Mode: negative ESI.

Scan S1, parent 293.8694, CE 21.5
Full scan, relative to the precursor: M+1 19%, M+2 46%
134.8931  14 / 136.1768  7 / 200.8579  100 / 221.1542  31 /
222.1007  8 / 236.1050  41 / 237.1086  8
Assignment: Reads as inorganic or metal-containing ion. Estimated probability 0.80. It comes off at 4.3 min.

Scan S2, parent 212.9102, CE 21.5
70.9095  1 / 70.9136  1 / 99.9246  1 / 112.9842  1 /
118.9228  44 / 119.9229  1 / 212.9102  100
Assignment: Reads as inorganic or metal-containing ion. Estimated probability 0.80. It comes off at 4.3 min.

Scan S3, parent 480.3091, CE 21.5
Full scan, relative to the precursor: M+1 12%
196.0379  10 <C5H11NO5P-> / 202.1373  8 / 283.2641  100 <C18H35O2-> / 480.3095  88 <C23H47NO7P- (precursor)>
Assignment: A weak lead: LPE 18:0, C23H48NO7P, [M-H]-. Estimated probability 0.59. It comes off at 4.2 min.

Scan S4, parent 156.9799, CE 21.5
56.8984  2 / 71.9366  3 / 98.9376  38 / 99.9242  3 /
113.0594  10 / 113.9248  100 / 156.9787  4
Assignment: Reads as inorganic or metal-containing ion. Estimated probability 0.80. It comes off at 4.2 min.

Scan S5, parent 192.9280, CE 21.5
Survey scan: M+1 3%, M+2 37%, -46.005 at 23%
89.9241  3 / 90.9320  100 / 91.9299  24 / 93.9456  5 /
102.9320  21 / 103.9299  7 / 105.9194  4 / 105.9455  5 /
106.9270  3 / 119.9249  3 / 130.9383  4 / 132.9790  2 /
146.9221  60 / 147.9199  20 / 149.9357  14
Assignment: Reads as inorganic or metal-containing ion. Estimated probability 0.80. It comes off at 4.3 min.

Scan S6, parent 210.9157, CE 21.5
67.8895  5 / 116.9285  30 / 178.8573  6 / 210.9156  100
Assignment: Reads as inorganic or metal-containing ion. A better scan would help confirm this. Estimated probability 0.78. It comes off at 4.2 min.

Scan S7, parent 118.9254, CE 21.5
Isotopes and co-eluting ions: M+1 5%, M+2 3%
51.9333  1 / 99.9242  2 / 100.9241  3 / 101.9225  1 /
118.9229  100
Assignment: Reads as inorganic or metal-containing ion. Estimated probability 0.80. It comes off at 4.2 min.

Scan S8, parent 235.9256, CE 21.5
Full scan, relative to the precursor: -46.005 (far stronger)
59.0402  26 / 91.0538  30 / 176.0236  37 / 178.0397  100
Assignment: Reads as inorganic or metal-containing ion. A better scan would help confirm this. Estimated probability 0.78. It comes off at 4.2 min.

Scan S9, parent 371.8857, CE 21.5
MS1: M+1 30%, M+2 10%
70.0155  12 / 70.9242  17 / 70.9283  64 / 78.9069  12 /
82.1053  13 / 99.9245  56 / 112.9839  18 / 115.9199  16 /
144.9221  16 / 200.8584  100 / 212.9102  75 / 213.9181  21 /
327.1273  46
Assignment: Reads as inorganic or metal-containing ion. Estimated probability 0.80. It comes off at 4.2 min.

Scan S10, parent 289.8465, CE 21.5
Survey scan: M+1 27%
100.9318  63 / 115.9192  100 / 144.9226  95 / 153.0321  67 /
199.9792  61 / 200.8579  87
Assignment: Reads as inorganic or metal-containing ion. Estimated probability 0.80. It comes off at 4.2 min.

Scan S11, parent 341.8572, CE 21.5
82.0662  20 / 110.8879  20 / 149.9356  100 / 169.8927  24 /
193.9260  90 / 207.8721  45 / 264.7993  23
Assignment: Reads as inorganic or metal-containing ion. A better scan would help confirm this. Estimated probability 0.78. It comes off at 4.2 min.

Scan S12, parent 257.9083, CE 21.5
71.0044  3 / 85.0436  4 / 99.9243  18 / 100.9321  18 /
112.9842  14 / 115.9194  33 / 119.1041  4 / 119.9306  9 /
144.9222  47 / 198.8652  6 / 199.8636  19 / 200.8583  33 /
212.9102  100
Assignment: Reads as inorganic or metal-containing ion. Estimated probability 0.80. It comes off at 4.2 min.

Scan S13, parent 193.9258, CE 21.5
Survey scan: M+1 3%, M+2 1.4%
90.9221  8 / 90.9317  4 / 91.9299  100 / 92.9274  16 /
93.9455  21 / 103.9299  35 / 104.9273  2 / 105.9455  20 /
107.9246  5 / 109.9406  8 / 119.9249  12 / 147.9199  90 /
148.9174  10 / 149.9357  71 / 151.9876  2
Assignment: Reads as inorganic or metal-containing ion. Estimated probability 0.80. It comes off at 4.3 min.

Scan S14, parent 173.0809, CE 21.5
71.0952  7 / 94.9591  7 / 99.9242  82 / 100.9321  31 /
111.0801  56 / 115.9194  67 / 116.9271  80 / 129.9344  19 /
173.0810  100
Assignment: Reads as inorganic or metal-containing ion. Estimated probability 0.80. It comes off at 4.3 min.

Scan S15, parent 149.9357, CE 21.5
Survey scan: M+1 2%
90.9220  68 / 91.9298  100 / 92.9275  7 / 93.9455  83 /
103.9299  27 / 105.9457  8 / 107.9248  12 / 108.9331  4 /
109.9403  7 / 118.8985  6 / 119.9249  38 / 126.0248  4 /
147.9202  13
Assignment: Reads as inorganic or metal-containing ion. Estimated probability 0.80. It comes off at 4.1 min.

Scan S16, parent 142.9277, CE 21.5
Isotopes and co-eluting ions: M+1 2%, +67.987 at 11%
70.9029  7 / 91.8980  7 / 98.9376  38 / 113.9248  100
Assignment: Reads as inorganic or metal-containing ion. Estimated probability 0.65. It comes off at 4.1 min.

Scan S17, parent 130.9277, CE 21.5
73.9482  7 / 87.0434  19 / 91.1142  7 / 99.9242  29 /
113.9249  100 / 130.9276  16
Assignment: Reads as inorganic or metal-containing ion. Estimated probability 0.80. It comes off at 4.2 min.

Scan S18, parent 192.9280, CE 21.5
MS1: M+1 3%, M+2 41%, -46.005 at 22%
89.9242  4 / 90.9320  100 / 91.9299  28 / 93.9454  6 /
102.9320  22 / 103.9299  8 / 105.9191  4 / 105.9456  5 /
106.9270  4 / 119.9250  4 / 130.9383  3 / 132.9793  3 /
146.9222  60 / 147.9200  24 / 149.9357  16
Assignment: Reads as inorganic or metal-containing ion. Estimated probability 0.80. It comes off at 4.1 min.

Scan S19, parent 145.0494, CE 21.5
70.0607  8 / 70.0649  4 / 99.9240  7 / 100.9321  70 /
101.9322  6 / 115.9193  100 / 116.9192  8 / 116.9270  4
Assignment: Reads as inorganic or metal-containing ion. Estimated probability 0.80. The spectrum may be mixed. It comes off at 4.2 min.

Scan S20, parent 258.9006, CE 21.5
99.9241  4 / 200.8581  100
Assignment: Reads as inorganic or metal-containing ion. A better scan would help confirm this. Estimated probability 0.78. It comes off at 4.1 min.

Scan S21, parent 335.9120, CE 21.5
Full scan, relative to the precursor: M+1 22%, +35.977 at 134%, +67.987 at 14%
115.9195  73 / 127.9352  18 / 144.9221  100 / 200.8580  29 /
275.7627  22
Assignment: Reads as inorganic or metal-containing ion. A better scan would help confirm this. Estimated probability 0.78. It comes off at 4.3 min.

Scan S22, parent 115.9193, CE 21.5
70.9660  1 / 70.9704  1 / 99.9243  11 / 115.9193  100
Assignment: Reads as inorganic or metal-containing ion. A better scan would help confirm this. Estimated probability 0.78. It comes off at 4.2 min.

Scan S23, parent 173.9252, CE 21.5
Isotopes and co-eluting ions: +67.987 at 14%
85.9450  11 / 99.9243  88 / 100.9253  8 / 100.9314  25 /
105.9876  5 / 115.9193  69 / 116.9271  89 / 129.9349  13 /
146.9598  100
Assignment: Reads as inorganic or metal-containing ion. Estimated probability 0.80. It comes off at 4.2 min.

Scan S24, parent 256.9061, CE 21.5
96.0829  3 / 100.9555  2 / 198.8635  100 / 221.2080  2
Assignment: Reads as inorganic or metal-containing ion. Estimated probability 0.65. It comes off at 4.2 min.

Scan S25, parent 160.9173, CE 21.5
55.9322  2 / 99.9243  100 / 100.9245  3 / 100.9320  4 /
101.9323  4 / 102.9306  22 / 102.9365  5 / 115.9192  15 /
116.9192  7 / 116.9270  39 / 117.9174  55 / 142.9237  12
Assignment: Reads as inorganic or metal-containing ion. Estimated probability 0.80. The spectrum may be mixed. It comes off at 4.2 min.

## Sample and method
Source: Solanum lycopersicum
Mass spectrometer: Thermo Q Exactive Plus Orbitrap
Sample: method: C30 reversed phase, negative mode; treatment: hypoxia (48 h waterlogging); extract: isopropanol/chloroform/methanol lipid extraction; strain: Moneymaker; material: roots
Project: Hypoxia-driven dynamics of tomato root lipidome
